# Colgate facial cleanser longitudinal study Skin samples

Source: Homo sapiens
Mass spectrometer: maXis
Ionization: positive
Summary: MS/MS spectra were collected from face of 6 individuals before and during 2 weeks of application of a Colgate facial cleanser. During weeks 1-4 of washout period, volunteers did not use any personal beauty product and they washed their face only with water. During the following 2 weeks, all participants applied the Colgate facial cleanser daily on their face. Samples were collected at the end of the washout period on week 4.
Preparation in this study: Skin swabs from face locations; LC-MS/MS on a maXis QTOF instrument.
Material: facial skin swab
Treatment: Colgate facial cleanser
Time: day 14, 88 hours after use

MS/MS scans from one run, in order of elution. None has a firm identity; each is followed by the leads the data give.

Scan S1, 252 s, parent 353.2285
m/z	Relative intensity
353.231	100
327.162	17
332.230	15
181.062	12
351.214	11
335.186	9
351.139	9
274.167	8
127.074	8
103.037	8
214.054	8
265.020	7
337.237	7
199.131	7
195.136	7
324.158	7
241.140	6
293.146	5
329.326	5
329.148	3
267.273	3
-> Ion formula probably C20H33O5+. A better scan would help confirm this.

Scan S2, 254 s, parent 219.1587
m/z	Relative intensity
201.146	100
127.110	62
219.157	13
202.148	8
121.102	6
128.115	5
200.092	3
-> Composition C11H23O4+; not identified further. A better scan would help confirm this.

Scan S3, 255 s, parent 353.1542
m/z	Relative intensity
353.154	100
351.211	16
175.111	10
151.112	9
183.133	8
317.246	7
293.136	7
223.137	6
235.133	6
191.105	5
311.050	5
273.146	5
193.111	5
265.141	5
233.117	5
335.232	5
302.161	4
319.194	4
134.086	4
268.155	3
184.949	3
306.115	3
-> Ion formula probably C16H26NaO7+. A better scan would help confirm this.

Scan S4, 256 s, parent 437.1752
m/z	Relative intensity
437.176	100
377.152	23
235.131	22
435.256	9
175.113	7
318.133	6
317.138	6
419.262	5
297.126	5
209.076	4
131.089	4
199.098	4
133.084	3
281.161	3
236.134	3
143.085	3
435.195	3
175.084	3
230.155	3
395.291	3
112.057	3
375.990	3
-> Ion formula probably C20H30NaO9+. A better scan would help confirm this.

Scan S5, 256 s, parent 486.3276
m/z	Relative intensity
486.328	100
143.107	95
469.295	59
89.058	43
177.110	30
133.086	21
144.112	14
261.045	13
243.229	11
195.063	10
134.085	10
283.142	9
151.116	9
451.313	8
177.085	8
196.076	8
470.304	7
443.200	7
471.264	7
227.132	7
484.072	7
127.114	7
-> Ion formula probably C22H48NO10+. Another ion of the same compound would help confirm this.

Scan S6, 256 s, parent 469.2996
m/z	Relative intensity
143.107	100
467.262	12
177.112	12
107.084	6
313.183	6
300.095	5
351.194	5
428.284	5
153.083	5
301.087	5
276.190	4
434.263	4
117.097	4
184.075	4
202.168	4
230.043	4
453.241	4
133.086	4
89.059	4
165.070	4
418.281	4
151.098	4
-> Ion formula probably C22H45O10+. (p = 0.79).
Peaks: 107.084 C8H11+ | 133.086 C6H13O3+ | 143.107 C8H15O2+ | 177.112 C8H17O4+ | 313.183 C13H29O8+
Ranked candidates for C22H44O10 [M+H]+: CCC(C)(C)C(=O)OCCOCCOCCOCCOCCOCCOCCOCCO, p=0.14 | CCCCCC(=O)OCCOCCOCCOCCOCCOCCOCCOCCO, p=0.05 | none of these, p=0.81

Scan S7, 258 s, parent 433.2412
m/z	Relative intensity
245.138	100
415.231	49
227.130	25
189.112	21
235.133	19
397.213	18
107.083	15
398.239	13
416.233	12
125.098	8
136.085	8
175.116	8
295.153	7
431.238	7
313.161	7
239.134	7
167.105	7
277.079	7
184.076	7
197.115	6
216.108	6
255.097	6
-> Ion formula probably C21H37O9+.
Peaks: 189.112 C9H17O4+ | 235.133 C14H19O3+ | 245.138 C12H21O5+ | 415.231 C21H35O8+ (H2O lost)

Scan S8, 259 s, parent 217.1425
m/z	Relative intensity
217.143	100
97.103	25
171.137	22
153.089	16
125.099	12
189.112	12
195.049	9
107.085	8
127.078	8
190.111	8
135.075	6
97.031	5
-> Composition C11H21O4+; not identified further. A better scan would help confirm this.

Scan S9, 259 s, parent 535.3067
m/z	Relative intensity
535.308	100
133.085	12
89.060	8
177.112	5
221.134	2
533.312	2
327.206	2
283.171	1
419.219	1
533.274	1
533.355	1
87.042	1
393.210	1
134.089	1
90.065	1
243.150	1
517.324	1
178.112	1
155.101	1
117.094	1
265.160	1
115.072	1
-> Ion formula probably C24H48NaO11+. Another ion of the same compound would help confirm this. (p = 0.84).
Peaks: 89.060 C4H9O2+ | 133.085 C6H13O3+ | 177.112 C8H17O4+ | 221.134 C17H17+ | 265.160 C19H21O+ | 283.171 C19H23O2+ | 535.308 C24H48NaO11+ (precursor)

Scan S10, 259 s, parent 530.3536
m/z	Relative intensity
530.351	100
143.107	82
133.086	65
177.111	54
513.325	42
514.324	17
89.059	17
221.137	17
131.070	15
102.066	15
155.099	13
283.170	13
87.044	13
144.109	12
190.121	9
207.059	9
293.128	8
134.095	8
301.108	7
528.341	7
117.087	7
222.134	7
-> Ion formula probably C24H52NO11+. (p = 0.86).
Peaks: 87.044 C4H7O2+ | 89.059 C4H9O2+ | 131.070 C6H11O3+ | 133.086 C6H13O3+ | 143.107 C8H15O2+ | 177.111 C8H17O4+ | 190.121 C12H16NO+ | 221.137 C10H21O5+ | 222.134 C9H20NO5+ | 283.170 C19H23O2+ | 513.325 C24H49O11+ (NH3 lost) | 514.324 C23H48NO11+ (CH4 lost) | 530.351 C24H52NO11+ (precursor)

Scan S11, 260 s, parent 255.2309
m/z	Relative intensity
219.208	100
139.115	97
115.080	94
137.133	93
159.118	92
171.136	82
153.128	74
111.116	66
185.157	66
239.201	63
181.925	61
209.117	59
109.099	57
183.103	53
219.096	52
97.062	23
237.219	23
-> Mass differences fit H2O to 237.219. Fragments with one fitting formula: 137.133 C10H17+, 111.116 C8H15+.

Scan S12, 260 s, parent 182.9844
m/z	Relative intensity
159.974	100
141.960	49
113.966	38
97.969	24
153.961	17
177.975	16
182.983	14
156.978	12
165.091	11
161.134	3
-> Reads as inorganic or metal-containing ion. (p = 0.80)

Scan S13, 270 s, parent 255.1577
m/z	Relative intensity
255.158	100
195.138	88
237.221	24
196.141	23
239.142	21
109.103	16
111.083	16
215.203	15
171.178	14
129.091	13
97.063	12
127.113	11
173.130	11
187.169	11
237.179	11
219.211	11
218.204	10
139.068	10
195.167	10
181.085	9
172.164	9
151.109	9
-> Ion formula probably C14H23O4+. A better scan would help confirm this.

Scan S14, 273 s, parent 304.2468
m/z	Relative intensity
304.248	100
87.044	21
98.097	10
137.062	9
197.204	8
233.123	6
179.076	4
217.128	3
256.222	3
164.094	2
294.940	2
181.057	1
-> Fragments with one fitting formula: 98.097 C6H12N+, 87.044 C4H7O2+.

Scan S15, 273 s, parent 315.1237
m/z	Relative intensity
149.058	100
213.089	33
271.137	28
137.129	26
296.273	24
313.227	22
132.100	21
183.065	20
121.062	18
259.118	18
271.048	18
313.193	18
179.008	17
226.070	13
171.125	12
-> Ion formula probably C18H19O5+. A better scan would help confirm this. Some main peaks are unassigned, so the spectrum may be mixed.

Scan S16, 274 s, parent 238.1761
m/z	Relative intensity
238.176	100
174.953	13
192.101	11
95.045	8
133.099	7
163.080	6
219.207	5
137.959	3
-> Composition C12H25NNaO2+; not identified further. Another ion of the same compound would help confirm this.

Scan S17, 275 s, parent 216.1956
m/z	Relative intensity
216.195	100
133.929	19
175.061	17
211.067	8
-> Ion formula probably C12H26NO2+.

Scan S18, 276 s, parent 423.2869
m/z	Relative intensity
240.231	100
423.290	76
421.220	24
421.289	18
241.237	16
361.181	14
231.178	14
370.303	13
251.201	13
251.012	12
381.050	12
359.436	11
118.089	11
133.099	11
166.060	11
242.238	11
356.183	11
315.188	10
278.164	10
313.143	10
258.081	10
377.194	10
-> [M+H]+ of C20H42N2O5S; probably CCCCCCCCCCCC(=O)NCCC[N+](C)(C)CC(O)CS(=O)(=O)[O-] or a near isomer.

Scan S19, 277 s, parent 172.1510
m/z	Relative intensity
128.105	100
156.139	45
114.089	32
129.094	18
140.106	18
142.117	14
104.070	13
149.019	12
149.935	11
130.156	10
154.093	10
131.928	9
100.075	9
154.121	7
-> No confident match or formula.

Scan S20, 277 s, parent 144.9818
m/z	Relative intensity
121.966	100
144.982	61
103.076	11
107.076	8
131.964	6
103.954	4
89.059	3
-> Likely iron adduct ion: FeC3H7NO2+. (p = 0.95)

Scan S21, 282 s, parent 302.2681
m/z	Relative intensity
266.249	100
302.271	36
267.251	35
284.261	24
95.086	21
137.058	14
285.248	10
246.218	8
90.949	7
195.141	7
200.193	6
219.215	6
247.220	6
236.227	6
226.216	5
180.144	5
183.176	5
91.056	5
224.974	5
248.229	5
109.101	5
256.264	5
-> C17H36NO3+; most likely C17H35NO3 as [M+H]+. No structure assigned. (p = 0.84).
Peaks: 95.086 C7H11+ | 109.101 C8H13+ | 226.216 C14H28NO+ (C3H8O2 lost) | 256.264 C16H34NO+ (CH2O2 lost) | 266.249 C17H32NO+ (2 H2O lost) | 302.271 C17H36NO3+ (precursor)
Ranked candidates for C17H35NO3 [M+H]+: 14-(2-hydroxypropylamino)tetradecanoic acid, CC(O)CNCCCCCCCCCCCCCC(=O)O, p=0.04 | 2-(hydroxymethyl)-6-undecylpiperidine-3,4-diol, CCCCCCCCCCCC1CC(O)C(O)C(CO)N1, p=0.04 | 2-dodecyl-5-(hydroxymethyl)pyrrolidine-3,4-diol, CCCCCCCCCCCCC1NC(CO)C(O)C1O, p=0.04 | none of these, p=0.88

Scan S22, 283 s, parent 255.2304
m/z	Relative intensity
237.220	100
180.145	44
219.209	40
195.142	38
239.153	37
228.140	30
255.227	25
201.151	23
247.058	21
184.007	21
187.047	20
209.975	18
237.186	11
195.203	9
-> C16H31O2+; most likely C16H30O2 as [M+H]+. No structure assigned. Some main peaks are unassigned, so the spectrum may be mixed.
